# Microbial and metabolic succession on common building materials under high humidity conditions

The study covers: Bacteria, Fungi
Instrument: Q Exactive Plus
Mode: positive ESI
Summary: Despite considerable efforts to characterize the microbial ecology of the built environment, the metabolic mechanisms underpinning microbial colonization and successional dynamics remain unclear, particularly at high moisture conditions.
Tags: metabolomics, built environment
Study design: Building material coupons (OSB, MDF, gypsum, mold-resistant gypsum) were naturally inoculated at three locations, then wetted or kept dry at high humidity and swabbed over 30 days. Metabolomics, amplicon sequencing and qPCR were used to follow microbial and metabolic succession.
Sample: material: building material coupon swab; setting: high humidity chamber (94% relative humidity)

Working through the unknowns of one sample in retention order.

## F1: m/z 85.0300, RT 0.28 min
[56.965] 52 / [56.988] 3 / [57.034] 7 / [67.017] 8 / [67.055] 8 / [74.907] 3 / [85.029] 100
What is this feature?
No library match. Formula: undetermined. By mass alone: 57.034 C3H5O+.

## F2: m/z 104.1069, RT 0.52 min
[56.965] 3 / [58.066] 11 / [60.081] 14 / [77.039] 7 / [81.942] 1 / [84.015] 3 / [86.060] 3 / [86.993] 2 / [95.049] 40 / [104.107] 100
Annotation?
Tentative composition C5H14NO+.

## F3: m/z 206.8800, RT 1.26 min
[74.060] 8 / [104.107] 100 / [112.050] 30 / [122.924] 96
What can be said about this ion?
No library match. Formula: undetermined.

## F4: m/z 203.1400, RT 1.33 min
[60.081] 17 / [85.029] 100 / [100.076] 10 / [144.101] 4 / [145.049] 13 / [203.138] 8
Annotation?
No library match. Formula: undetermined. By mass alone: 100.076 C5H10NO+, 85.029 C4H5O2+, 60.081 C3H10N+.

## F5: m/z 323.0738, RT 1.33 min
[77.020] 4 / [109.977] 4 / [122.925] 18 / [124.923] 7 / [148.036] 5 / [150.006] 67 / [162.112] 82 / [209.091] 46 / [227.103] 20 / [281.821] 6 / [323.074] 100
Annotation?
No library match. Tentative formulas, best first: C9H16N4O7P+ (score 0.12, explains 64%).

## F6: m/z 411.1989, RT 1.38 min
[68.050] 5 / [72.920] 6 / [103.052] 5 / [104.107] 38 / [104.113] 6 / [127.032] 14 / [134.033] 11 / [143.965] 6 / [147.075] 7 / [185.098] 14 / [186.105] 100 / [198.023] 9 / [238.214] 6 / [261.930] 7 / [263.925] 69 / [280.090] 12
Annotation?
Composition C17H32KN4O5+; not identified further. This ion alone may not settle the call.

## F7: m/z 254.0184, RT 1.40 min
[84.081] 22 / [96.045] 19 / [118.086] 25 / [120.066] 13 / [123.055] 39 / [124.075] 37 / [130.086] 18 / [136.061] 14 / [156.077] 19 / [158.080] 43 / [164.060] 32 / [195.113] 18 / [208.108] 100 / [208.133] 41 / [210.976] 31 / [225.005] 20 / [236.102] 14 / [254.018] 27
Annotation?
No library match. Formula: undetermined.

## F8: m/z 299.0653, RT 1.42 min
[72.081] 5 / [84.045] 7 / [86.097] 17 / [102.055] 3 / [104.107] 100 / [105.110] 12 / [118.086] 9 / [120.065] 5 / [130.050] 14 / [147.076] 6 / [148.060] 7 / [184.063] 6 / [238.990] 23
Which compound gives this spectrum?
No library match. Formula: undetermined. By mass alone: 147.076 C5H11N2O3+, 130.050 C5H8NO3+, 118.086 C5H12NO2+, 104.107 C5H14NO+, 86.097 C5H12N+, 84.045 C4H6NO+.
